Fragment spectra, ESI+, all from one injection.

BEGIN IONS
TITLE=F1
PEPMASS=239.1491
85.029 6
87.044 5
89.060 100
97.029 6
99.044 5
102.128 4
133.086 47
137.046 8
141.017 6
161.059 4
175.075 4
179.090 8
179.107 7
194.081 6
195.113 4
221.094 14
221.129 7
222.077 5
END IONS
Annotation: Low-mass fragments fit 137.046 C5H5N4O+, 133.086 C6H13O3+, 89.060 C4H9O2+. Commonly read as 133.086 (polyethylene glycol unit), 89.060 (polyethylene glycol unit), though other structures fit. Candidate ion formulas, none certain: C10H23O6+ (score 0.44, explains 47%). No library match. Retention 0.8 min.

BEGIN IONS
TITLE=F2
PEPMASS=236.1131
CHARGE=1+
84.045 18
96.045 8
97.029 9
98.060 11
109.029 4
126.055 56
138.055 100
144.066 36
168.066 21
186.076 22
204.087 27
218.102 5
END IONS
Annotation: [M+H]+ of C9H17NO6; probably Methyl 2-acetamido-2-deoxy-glucopyranoside, COC1OC(CO)C(O)C(O)C1NC(C)=O or a near isomer. Class: Organooxygen compounds. Estimated probability 0.78. Retention 0.8 min.
Peak formulas, by exact mass: 84.045 C4H6NO+; 96.045 C5H6NO+; 97.029 C5H5O2+; 98.060 C5H8NO+; 109.029 C6H5O2+; 126.055 C6H8NO2+; 138.055 C7H8NO2+ (loss of C2H10O4); 144.066 C6H10NO3+ (loss of C3H8O3); 168.066 C8H10NO3+ (loss of CH8O3); 186.076 C8H12NO4+ (loss of CH6O2); 204.087 C8H14NO5+ (loss of CH4O); 218.102 C9H16NO5+ (loss of H2O)

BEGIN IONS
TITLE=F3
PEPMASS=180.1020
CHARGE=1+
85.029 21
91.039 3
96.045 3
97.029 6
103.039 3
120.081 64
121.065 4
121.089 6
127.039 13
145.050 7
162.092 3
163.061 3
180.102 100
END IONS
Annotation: Losses from the precursor: C2H4O2 to 120.081. Candidate ion formulas, none certain: C10H14NO2+ (score 0.83, explains 66%). If right, neutral C10H13NO2, [M+H]+. If C10H14NO2+: main product ions: 162.092 C10H12NO+, 121.065 C8H9O+, 120.081 C8H10N+, 97.029 C5H5O2+, 96.045 C5H6NO+, 85.029 C4H5O2+. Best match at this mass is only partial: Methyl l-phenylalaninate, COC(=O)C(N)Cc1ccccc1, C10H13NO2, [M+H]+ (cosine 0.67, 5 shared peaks). Retention 0.8 min.

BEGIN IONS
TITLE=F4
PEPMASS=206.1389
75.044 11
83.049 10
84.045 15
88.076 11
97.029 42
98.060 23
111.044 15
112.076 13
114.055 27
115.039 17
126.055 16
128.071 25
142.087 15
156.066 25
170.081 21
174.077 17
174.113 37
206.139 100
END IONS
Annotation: [M+H]+ of C9H19NO4; a weak lead is 4-(dimethylamino)-2-methoxy-6-methyloxane-3,5-diol, COC1OC(C)C(O)C(N(C)C)C1O or something close to it. Estimated probability 0.50. Retention 0.8 min.
Ranked candidates for C9H19NO4 [M+H]+: 4-(dimethylamino)-2-methoxy-6-methyloxane-3,5-diol, COC1OC(C)C(O)C(N(C)C)C1O (17%); other (83%)
Peak formulas, by exact mass: 75.044 C3H7O2+; 83.049 C5H7O+; 84.045 C4H6NO+; 88.076 C4H10NO+; 97.029 C5H5O2+; 98.060 C5H8NO+; 111.044 C6H7O2+ (loss of C3H13NO2); 112.076 C6H10NO+ (loss of C3H10O3); 126.055 C6H8NO2+ (loss of C3H12O2); 128.071 C6H10NO2+ (loss of C3H10O2); 142.087 C7H12NO2+ (loss of C2H8O2); 174.113 C8H16NO3+ (loss of CH4O); 206.139 C9H20NO4+ precursor

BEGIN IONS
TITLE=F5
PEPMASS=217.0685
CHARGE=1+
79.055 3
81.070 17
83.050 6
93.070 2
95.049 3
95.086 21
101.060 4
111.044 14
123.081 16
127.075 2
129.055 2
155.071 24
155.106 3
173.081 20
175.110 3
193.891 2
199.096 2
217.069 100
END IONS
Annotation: Tentative composition C7H14NaO6+. Estimated probability 0.88. Retention 0.8 min.
Peak formulas, by exact mass: 79.055 C6H7+; 81.070 C6H9+; 83.050 C5H7O+; 95.049 C6H7O+; 101.060 C5H9O2+; 111.044 C6H7O2+; 129.055 C6H9O3+ (loss of CH5NaO3); 217.069 C7H14NaO6+ precursor

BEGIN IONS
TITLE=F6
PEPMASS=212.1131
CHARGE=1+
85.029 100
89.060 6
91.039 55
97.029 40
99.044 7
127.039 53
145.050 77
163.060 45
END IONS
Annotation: [M+NH4]+ of C7H14O6; a weak lead is Methyl beta-galactoside, COC1OC(CO)C(O)C(O)C1O or something close to it. Class: Organooxygen compounds. Estimated probability 0.51. Retention 0.9 min.
Ranked candidates for C7H14O6 [M+NH4]+: Methyl beta-galactoside, COC1OC(CO)C(O)C(O)C1O (51%); 1-(5-hydroxy-4-methoxy-1,3-dioxan-2-yl)ethane-1,2-diol, COC1OC(C(O)CO)OCC1O (11%); other (38%)
Peak formulas, by exact mass: 85.029 C4H5O2+; 89.060 C4H9O2+; 91.039 C3H7O3+; 97.029 C5H5O2+; 99.044 C5H7O2+; 127.039 C6H7O3+ (loss of CH11NO3); 145.050 C6H9O4+ (loss of CH9NO2); 163.060 C6H11O5+ (loss of CH7NO)

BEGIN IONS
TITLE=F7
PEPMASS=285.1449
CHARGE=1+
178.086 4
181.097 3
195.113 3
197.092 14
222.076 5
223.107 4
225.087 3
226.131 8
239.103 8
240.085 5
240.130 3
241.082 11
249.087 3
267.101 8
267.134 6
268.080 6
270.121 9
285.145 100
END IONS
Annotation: [M+H]+ of C13H20N2O5, probably Palythene, CC=CNC1=C(OC)C(=NCC(=O)O)CC(O)(CO)C1. Estimated probability 0.75. Retention 1.2 min.
Ranked candidates for C13H20N2O5 [M+H]+: Palythene, CC=CNC1=C(OC)C(=NCC(=O)O)CC(O)(CO)C1 (75%); other (25%)
Peak formulas, by exact mass: 178.086 C10H12NO2+; 181.097 C9H13N2O2+; 195.113 C10H15N2O2+ (loss of C3H6O3); 197.092 C9H13N2O3+ (loss of C4H8O2); 222.076 C11H12NO4+ (loss of C2H9NO); 223.107 C11H15N2O3+ (loss of C2H6O2); 225.087 C10H13N2O4+ (loss of C3H8O); 226.131 C11H18N2O3+•; 239.103 C11H15N2O4+ (loss of C2H6O); 241.082 C10H13N2O5+ (loss of C3H8); 267.134 C13H19N2O4+ (loss of H2O); 270.121 C12H18N2O5+•; 285.145 C13H21N2O5+ precursor

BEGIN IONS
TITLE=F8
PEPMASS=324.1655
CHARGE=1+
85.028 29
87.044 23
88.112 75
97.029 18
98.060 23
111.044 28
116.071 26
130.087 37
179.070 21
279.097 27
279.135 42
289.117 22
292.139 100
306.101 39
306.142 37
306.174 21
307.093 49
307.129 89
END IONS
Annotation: Ion C13H26NO8+, likely [M+H]+ of C13H25NO8; structure open. This scan alone may not settle the call. Estimated probability 0.92. Retention 1.2 min.
Peak formulas, by exact mass: 85.028 C4H5O2+; 87.044 C4H7O2+; 88.112 C5H14N+; 97.029 C5H5O2+; 98.060 C5H8NO+; 111.044 C6H7O2+; 116.071 C5H10NO2+; 130.087 C6H12NO2+; 179.070 C10H11O3+; 292.139 C12H22NO7+ (loss of CH4O)

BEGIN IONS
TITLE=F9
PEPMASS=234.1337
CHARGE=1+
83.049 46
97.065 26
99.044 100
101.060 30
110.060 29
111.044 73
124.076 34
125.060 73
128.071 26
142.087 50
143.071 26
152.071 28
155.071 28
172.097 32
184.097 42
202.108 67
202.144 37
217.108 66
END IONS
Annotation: [M+H]+ of C10H19NO5; a weak lead is N-(4-hydroxy-2,5-dimethoxy-6-methyloxan-3-yl)acetamide, COC1OC(C)C(OC)C(O)C1NC(C)=O or something close to it. Class: Organooxygen compounds. Estimated probability 0.50. Retention 1.3 min.
Peak formulas, by exact mass: 83.049 C5H7O+; 97.065 C6H9O+; 99.044 C5H7O2+; 101.060 C5H9O2+; 110.060 C6H8NO+; 111.044 C6H7O2+; 124.076 C7H10NO+; 125.060 C7H9O2+; 128.071 C6H10NO2+; 142.087 C7H12NO2+ (loss of C3H8O3); 143.071 C7H11O3+ (loss of C3H9NO2); 152.071 C8H10NO2+ (loss of C2H10O3); 155.071 C8H11O3+ (loss of C2H9NO2); 172.097 C8H14NO3+ (loss of C2H6O2); 184.097 C9H14NO3+ (loss of CH6O2); 202.108 C9H16NO4+ (loss of CH4O); 217.108 C10H17O5+ (loss of NH3)

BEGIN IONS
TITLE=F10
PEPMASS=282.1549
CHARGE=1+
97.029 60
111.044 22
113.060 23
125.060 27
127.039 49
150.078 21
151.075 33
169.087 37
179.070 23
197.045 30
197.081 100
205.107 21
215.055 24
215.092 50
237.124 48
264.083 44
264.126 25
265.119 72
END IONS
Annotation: Tentative composition C11H24NO7+. Estimated probability 0.76. Retention 1.3 min.
Peak formulas, by exact mass: 97.029 C5H5O2+; 111.044 C6H7O2+; 113.060 C6H9O2+; 125.060 C7H9O2+; 127.039 C6H7O3+; 151.075 C9H11O2+; 169.087 C9H13O3+; 179.070 C10H11O3+; 197.081 C10H13O4+ (loss of CH11NO3); 205.107 C9H17O5+ (loss of C2H7NO2); 215.092 C10H15O5+ (loss of CH9NO2)

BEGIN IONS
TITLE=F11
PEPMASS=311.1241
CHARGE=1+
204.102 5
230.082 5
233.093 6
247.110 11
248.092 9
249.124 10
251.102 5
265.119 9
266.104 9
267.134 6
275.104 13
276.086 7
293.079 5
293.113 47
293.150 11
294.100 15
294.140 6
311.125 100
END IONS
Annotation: Ion C14H19N2O6+, likely [M+H]+ of C14H18N2O6; structure open. Estimated probability 0.86. Retention 1.3 min.
Peak formulas, by exact mass: 204.102 C12H14NO2+; 230.082 C13H12NO3+ (loss of CH7NO3); 233.093 C12H13N2O3+ (loss of C2H6O3); 248.092 C13H14NO4+ (loss of CH5NO2); 249.124 C13H17N2O3+ (loss of CH2O3); 251.102 C12H15N2O4+ (loss of C2H4O2); 265.119 C13H17N2O4+ (loss of CH2O2); 267.134 C13H19N2O4+ (loss of CO2); 275.104 C14H15N2O4+ (loss of 2 H2O); 276.086 C14H14NO5+ (loss of H2O + NH3); 293.113 C14H17N2O5+ (loss of H2O); 311.125 C14H19N2O6+ precursor

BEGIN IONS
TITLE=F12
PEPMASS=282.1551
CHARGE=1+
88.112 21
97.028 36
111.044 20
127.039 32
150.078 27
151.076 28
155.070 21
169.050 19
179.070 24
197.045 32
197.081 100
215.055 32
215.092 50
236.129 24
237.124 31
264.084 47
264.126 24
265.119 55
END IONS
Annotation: Tentative composition C11H24NO7+. This scan alone may not settle the call. Estimated probability 0.75. Retention 1.4 min.
Peak formulas, by exact mass: 97.028 C5H5O2+; 111.044 C6H7O2+; 127.039 C6H7O3+; 151.076 C9H11O2+; 155.070 C8H11O3+; 169.050 C8H9O4+; 179.070 C10H11O3+; 197.081 C10H13O4+ (loss of CH11NO3); 215.092 C10H15O5+ (loss of CH9NO2)

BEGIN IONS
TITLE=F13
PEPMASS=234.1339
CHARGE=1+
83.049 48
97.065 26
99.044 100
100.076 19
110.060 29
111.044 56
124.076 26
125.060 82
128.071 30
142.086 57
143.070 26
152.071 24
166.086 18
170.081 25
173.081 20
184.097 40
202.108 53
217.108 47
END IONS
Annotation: [M+H]+ of C10H19NO5; a weak lead is N-(4-hydroxy-2,5-dimethoxy-6-methyloxan-3-yl)acetamide, COC1OC(C)C(OC)C(O)C1NC(C)=O or something close to it. Class: Organooxygen compounds. Estimated probability 0.51. Retention 1.4 min.
Peak formulas, by exact mass: 83.049 C5H7O+; 97.065 C6H9O+; 99.044 C5H7O2+; 100.076 C5H10NO+; 110.060 C6H8NO+; 111.044 C6H7O2+; 124.076 C7H10NO+; 125.060 C7H9O2+; 128.071 C6H10NO2+; 142.086 C7H12NO2+ (loss of C3H8O3); 143.070 C7H11O3+ (loss of C3H9NO2); 152.071 C8H10NO2+ (loss of C2H10O3); 166.086 C9H12NO2+ (loss of CH8O3); 170.081 C8H12NO3+ (loss of C2H8O2); 173.081 C8H13O4+ (loss of C2H7NO); 184.097 C9H14NO3+ (loss of CH6O2); 202.108 C9H16NO4+ (loss of CH4O); 217.108 C10H17O5+ (loss of NH3)

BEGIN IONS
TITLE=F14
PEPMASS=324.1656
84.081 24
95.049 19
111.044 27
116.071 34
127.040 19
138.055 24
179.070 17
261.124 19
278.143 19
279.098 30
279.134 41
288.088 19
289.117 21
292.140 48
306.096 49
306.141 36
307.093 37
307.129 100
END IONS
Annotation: The ion is C13H26NO8+. This scan alone may not settle the call. Retention 1.4 min.

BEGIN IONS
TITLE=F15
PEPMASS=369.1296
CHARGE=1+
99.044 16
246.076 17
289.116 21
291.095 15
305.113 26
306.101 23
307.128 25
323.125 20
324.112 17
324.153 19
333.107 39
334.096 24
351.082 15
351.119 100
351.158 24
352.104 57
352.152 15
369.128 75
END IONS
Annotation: Ion C16H21N2O8+, likely [M+H]+ of C16H20N2O8; structure open. This scan alone may not settle the call. Estimated probability 0.81. Retention 1.4 min.
Peak formulas, by exact mass: 99.044 C5H7O2+; 246.076 C13H12NO4+; 289.116 C12H19NO7+•; 291.095 C11H17NO8+•; 305.113 C15H17N2O5+ (loss of CH2O2 + H2O); 323.125 C15H19N2O6+ (loss of CH2O2); 351.119 C16H19N2O7+ (loss of H2O); 352.104 C16H18NO8+ (loss of NH3); 369.128 C16H21N2O8+ precursor

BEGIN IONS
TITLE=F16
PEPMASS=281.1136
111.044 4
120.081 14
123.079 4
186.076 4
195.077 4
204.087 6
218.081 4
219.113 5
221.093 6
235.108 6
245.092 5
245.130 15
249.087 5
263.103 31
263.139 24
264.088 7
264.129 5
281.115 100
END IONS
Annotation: Ion C13H17N2O5+, likely [M+H]+ of C13H16N2O5; structure open. This scan alone may not settle the call. Estimated probability 0.81. Retention 1.4 min.
Peak formulas, by exact mass: 111.044 C6H7O2+; 120.081 C8H10N+; 186.076 C8H12NO4+ (loss of C5H5NO); 195.077 C9H11N2O3+ (loss of C4H6O2); 204.087 C8H14NO5+ (loss of C5H3N); 218.081 C12H12NO3+ (loss of CH5NO2); 219.113 C12H15N2O2+ (loss of CH2O3); 221.093 C11H13N2O3+ (loss of C2H4O2); 235.108 C12H15N2O3+ (loss of CH2O2); 245.092 C13H13N2O3+ (loss of 2 H2O); 249.087 C12H13N2O4+ (loss of CH4O); 263.103 C13H15N2O4+ (loss of H2O); 264.088 C13H14NO5+ (loss of NH3); 281.115 C13H17N2O5+ precursor

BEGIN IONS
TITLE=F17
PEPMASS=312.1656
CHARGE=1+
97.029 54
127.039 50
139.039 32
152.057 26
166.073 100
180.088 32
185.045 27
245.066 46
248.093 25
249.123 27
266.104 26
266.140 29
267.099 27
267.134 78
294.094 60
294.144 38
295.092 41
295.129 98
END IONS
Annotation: Tentative composition C12H26NO8+. This ion alone may not settle the call. Retention 1.5 min.

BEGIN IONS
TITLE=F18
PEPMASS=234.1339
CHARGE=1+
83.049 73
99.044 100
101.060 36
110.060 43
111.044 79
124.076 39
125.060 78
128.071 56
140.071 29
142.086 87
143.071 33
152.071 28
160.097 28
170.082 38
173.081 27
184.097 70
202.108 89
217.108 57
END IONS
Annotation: [M+H]+ of C10H19NO5; a weak lead is N-(4-hydroxy-2,5-dimethoxy-6-methyloxan-3-yl)acetamide, COC1OC(C)C(OC)C(O)C1NC(C)=O or something close to it. Class: Organooxygen compounds. Estimated probability 0.51. Retention 1.5 min.
Peak formulas, by exact mass: 83.049 C5H7O+; 99.044 C5H7O2+; 101.060 C5H9O2+; 110.060 C6H8NO+; 111.044 C6H7O2+; 124.076 C7H10NO+; 125.060 C7H9O2+; 128.071 C6H10NO2+; 140.071 C7H10NO2+ (loss of C3H10O3); 142.086 C7H12NO2+ (loss of C3H8O3); 143.071 C7H11O3+ (loss of C3H9NO2); 152.071 C8H10NO2+ (loss of C2H10O3); 160.097 C7H14NO3+ (loss of C3H6O2); 170.082 C8H12NO3+ (loss of C2H8O2); 173.081 C8H13O4+ (loss of C2H7NO); 184.097 C9H14NO3+ (loss of CH6O2); 202.108 C9H16NO4+ (loss of CH4O); 217.108 C10H17O5+ (loss of NH3)

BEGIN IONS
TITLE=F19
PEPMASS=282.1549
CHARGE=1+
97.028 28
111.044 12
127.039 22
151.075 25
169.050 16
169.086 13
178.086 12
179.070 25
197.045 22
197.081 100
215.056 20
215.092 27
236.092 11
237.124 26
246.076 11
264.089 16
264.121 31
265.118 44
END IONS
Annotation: Tentative composition C11H24NO7+. Estimated probability 0.76. Retention 1.5 min.
Peak formulas, by exact mass: 97.028 C5H5O2+; 111.044 C6H7O2+; 127.039 C6H7O3+; 151.075 C9H11O2+; 169.050 C8H9O4+; 169.086 C9H13O3+; 178.086 C10H12NO2+; 179.070 C10H11O3+; 197.081 C10H13O4+ (loss of CH11NO3); 215.092 C10H15O5+ (loss of CH9NO2)

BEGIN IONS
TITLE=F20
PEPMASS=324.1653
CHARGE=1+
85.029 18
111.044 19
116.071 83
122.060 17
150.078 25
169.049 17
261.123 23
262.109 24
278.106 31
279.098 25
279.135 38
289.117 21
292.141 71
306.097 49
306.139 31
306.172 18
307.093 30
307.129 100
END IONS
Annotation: Low-mass fragments fit 122.060 C7H8NO+, 116.071 C5H10NO2+, 111.044 C6H7O2+, 85.029 C4H5O2+. No confident formula. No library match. Retention 1.5 min.

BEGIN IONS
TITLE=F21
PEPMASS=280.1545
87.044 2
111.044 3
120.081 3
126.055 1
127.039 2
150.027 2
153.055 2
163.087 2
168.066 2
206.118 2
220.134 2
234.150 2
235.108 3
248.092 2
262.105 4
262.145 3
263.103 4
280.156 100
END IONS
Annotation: Tentative composition C15H22NO4+. Estimated probability 0.85. Retention 1.5 min.
Peak formulas, by exact mass: 87.044 C4H7O2+; 111.044 C6H7O2+; 120.081 C8H10N+; 126.055 C6H8NO2+; 127.039 C6H7O3+; 153.055 C8H9O3+; 168.066 C8H10NO3+; 206.118 C12H16NO2+ (loss of C3H6O2); 220.134 C13H18NO2+ (loss of C2H4O2); 234.150 C14H20NO2+ (loss of CH2O2); 280.156 C15H22NO4+ precursor

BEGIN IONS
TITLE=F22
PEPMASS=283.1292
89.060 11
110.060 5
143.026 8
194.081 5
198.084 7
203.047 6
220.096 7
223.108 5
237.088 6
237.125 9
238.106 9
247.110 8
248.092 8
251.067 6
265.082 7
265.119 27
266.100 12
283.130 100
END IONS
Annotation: Ion C13H19N2O5+, likely [M+H]+ of C13H18N2O5; structure open. This scan alone may not settle the call. Estimated probability 0.72. Retention 1.5 min.
Peak formulas, by exact mass: 89.060 C4H9O2+; 110.060 C6H8NO+; 194.081 C10H12NO3+ (loss of C3H7NO2); 223.108 C11H15N2O3+ (loss of C2H4O2); 237.125 C12H17N2O3+ (loss of CH2O2); 248.092 C13H14NO4+ (loss of H2O + NH3); 265.119 C13H17N2O4+ (loss of H2O); 283.130 C13H19N2O5+ precursor

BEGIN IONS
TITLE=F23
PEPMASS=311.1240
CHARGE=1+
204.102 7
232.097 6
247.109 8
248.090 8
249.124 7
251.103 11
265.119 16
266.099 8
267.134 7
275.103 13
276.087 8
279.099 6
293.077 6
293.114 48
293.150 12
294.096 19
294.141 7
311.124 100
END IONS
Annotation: Ion C14H19N2O6+, likely [M+H]+ of C14H18N2O6; structure open. Estimated probability 0.87. Retention 1.6 min.
Peak formulas, by exact mass: 204.102 C12H14NO2+; 232.097 C13H14NO3+ (loss of CH5NO3); 249.124 C13H17N2O3+ (loss of CH2O3); 251.103 C12H15N2O4+ (loss of C2H4O2); 265.119 C13H17N2O4+ (loss of CH2O2); 267.134 C13H19N2O4+ (loss of CO2); 275.103 C14H15N2O4+ (loss of 2 H2O); 276.087 C14H14NO5+ (loss of H2O + NH3); 293.114 C14H17N2O5+ (loss of H2O); 311.124 C14H19N2O6+ precursor

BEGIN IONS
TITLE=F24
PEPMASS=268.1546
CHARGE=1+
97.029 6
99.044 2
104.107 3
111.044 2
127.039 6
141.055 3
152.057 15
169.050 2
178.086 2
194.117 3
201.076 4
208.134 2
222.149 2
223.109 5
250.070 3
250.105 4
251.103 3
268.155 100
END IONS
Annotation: Tentative composition C14H22NO4+. This scan alone may not settle the call. Estimated probability 0.81. Retention 1.6 min.
Peak formulas, by exact mass: 97.029 C5H5O2+; 99.044 C5H7O2+; 104.107 C5H14NO+; 111.044 C6H7O2+; 127.039 C6H7O3+; 141.055 C7H9O3+; 169.050 C8H9O4+ (loss of C6H13N); 178.086 C10H12NO2+ (loss of C4H10O2); 194.117 C11H16NO2+ (loss of C3H6O2); 208.134 C12H18NO2+ (loss of C2H4O2); 222.149 C13H20NO2+ (loss of CH2O2); 268.155 C14H22NO4+ precursor

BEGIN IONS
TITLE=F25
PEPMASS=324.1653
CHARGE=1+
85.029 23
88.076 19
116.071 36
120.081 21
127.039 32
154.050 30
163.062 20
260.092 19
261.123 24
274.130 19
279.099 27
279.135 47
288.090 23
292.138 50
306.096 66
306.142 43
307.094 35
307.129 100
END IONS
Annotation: Losses from the precursor: CH4O to 292.138. Low-mass fragments fit 120.081 C8H10N+, 116.071 C5H10NO2+, 88.076 C4H10NO+, 85.029 C4H5O2+. Commonly read as 120.081 (phenylalanine immonium), though other structures fit. No confident formula. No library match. Retention 1.6 min.

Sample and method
Source given for the study: Ocean Environmental Samples
Acquired on: Q Exactive
Method: Q Exactive
Dataset: 220420 EcoHABMBARI0421 EnvMetabOrbi
